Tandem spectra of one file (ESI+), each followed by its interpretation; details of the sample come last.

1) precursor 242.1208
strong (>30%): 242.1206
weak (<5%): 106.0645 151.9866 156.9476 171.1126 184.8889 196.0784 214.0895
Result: Precursor loses C2H4 to 214.0895, C2H6O to 196.0784. No confident formula. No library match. Observed at 12 s.

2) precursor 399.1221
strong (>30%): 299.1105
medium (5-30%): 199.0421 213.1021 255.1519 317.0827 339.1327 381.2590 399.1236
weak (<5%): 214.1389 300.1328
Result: Ranked ion formulas (unconfirmed): C17H23N2O7S+ 0.09. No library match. Observed at 83 s.

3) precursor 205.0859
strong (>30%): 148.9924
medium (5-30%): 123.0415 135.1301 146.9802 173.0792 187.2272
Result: Reads as inorganic or metal-containing ion. A better scan would help confirm this. Observed at 107 s.

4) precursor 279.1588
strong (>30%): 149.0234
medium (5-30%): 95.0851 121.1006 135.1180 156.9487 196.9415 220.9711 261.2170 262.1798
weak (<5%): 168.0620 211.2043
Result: Ion C16H23O4+, likely [M+H]+ of C16H22O4; structure open. Likely class: Benzene and substituted derivatives. Observed at 14 s.
Assigned peaks: 149.0234 C8H5O3+ | 135.1180 C10H15+ | 121.1006 C9H13+ | 95.0851 C7H11+
Candidates for C16H22O4 [M+H]+, with the chance of each: Dibutyl phthalate, CCCCOC(=O)c1ccccc1C(=O)OCCCC (0.30) | Diisobutyl phthalate, CC(C)COC(=O)c1ccccc1C(=O)OCC(C)C (0.11) | MEHP, CCCCC(CC)COC(=O)c1ccccc1C(=O)O (0.08) | Octyl hydrogen phthalate, CCCCCCCCOC(=O)c1ccccc1C(=O)O (0.05) | something else (0.46)

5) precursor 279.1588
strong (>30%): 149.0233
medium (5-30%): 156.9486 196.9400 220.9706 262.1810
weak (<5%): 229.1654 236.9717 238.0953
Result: Ion C16H23O4+, likely [M+H]+ of C16H22O4; structure open. Observed at 27 s.
Assigned peaks: 149.0233 C8H5O3+
Candidates for C16H22O4 [M+H]+, with the chance of each: Dibutyl phthalate, CCCCOC(=O)c1ccccc1C(=O)OCCCC (0.30) | Diisobutyl phthalate, CC(C)COC(=O)c1ccccc1C(=O)OCC(C)C (0.11) | MEHP, CCCCC(CC)COC(=O)c1ccccc1C(=O)O (0.08) | Octyl hydrogen phthalate, CCCCCCCCOC(=O)c1ccccc1C(=O)O (0.05) | something else (0.46)

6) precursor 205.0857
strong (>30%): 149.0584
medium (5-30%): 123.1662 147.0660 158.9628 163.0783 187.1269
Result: Best ion formula, uncertain: C12H13O3+. A better scan would help confirm this. Observed at 82 s.

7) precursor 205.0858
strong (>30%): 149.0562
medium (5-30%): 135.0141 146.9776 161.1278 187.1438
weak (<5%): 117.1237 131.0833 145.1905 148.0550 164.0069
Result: Best ion formula, uncertain: C12H13O3+. A better scan would help confirm this. Some main peaks are unassigned, so the spectrum may be mixed. Observed at 70 s.

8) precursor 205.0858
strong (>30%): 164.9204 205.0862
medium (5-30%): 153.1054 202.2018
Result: Best ion formula, uncertain: C12H13O3+. Observed at 69 s.

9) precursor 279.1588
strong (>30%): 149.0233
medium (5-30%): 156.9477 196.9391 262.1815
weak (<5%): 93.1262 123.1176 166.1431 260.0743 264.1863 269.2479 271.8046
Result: Ion C16H23O4+, likely [M+H]+ of C16H22O4; structure open. Likely class: Benzene and substituted derivatives. A better scan would help confirm this. Observed at 54 s.
Assigned peaks: 149.0233 C8H5O3+
Candidates for C16H22O4 [M+H]+, with the chance of each: Dibutyl phthalate, CCCCOC(=O)c1ccccc1C(=O)OCCCC (0.29) | Diisobutyl phthalate, CC(C)COC(=O)c1ccccc1C(=O)OCC(C)C (0.09) | MEHP, CCCCC(CC)COC(=O)c1ccccc1C(=O)O (0.06) | Octyl hydrogen phthalate, CCCCCCCCOC(=O)c1ccccc1C(=O)O (0.04) | something else (0.52)

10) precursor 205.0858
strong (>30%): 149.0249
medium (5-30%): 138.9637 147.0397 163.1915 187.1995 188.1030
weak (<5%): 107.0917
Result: Reads as inorganic or metal-containing ion. A better scan would help confirm this. Observed at 58 s.

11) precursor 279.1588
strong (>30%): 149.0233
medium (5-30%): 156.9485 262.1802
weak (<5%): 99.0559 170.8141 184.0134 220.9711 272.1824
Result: Ion C16H23O4+, likely [M+H]+ of C16H22O4; structure open. Observed at 79 s.
Assigned peaks: 149.0233 C8H5O3+
Candidates for C16H22O4 [M+H]+, with the chance of each: Dibutyl phthalate, CCCCOC(=O)c1ccccc1C(=O)OCCCC (0.30) | Diisobutyl phthalate, CC(C)COC(=O)c1ccccc1C(=O)OCC(C)C (0.11) | MEHP, CCCCC(CC)COC(=O)c1ccccc1C(=O)O (0.08) | Octyl hydrogen phthalate, CCCCCCCCOC(=O)c1ccccc1C(=O)O (0.05) | something else (0.46)

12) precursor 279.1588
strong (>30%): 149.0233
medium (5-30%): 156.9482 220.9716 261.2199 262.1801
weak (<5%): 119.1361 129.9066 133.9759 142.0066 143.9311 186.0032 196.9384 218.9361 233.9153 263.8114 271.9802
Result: Ion C16H23O4+, likely [M+H]+ of C16H22O4; structure open. A better scan would help confirm this. Observed at 41 s.
Assigned peaks: 149.0233 C8H5O3+
Candidates for C16H22O4 [M+H]+, with the chance of each: Dibutyl phthalate, CCCCOC(=O)c1ccccc1C(=O)OCCCC (0.30) | Diisobutyl phthalate, CC(C)COC(=O)c1ccccc1C(=O)OCC(C)C (0.10) | MEHP, CCCCC(CC)COC(=O)c1ccccc1C(=O)O (0.07) | Octyl hydrogen phthalate, CCCCCCCCOC(=O)c1ccccc1C(=O)O (0.05) | something else (0.48)

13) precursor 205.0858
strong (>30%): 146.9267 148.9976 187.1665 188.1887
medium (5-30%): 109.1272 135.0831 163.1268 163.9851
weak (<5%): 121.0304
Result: Best ion formula, uncertain: C12H13O3+. A better scan would help confirm this. Some main peaks are unassigned, so the spectrum may be mixed. Observed at 33 s.

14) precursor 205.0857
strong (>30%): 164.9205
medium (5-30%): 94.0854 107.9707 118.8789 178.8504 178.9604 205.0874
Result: Reads as inorganic or metal-containing ion. A better scan would help confirm this. Observed at 81 s.

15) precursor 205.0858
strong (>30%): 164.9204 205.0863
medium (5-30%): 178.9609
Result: Reads as inorganic or metal-containing ion. Observed at 32 s.

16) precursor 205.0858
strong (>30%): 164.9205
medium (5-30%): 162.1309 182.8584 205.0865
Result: Best ion formula, uncertain: C12H13O3+. Observed at 56 s.

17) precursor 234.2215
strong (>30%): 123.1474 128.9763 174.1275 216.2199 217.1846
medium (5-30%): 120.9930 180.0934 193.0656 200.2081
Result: Best ion formula, uncertain: C16H28N+. Some main peaks are unassigned, so the spectrum may be mixed. Observed at 63 s.

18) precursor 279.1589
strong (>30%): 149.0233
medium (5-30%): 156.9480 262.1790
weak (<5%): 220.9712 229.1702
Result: Ion C16H23O4+, likely [M+H]+ of C16H22O4; structure open. Likely class: Benzene and substituted derivatives. Observed at 105 s.
Assigned peaks: 149.0233 C8H5O3+
Candidates for C16H22O4 [M+H]+, with the chance of each: Dibutyl phthalate, CCCCOC(=O)c1ccccc1C(=O)OCCCC (0.30) | Diisobutyl phthalate, CC(C)COC(=O)c1ccccc1C(=O)OCC(C)C (0.11) | MEHP, CCCCC(CC)COC(=O)c1ccccc1C(=O)O (0.08) | Octyl hydrogen phthalate, CCCCCCCCOC(=O)c1ccccc1C(=O)O (0.05) | something else (0.46)

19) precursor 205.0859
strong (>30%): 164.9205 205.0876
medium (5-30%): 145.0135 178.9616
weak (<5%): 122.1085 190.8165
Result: Reads as inorganic or metal-containing ion. A better scan would help confirm this. Observed at 106 s.

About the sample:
Instrument: LTQ Velos ETD
Run type: blank
Method: LC-MS/MS lipidomics positive mode
Study: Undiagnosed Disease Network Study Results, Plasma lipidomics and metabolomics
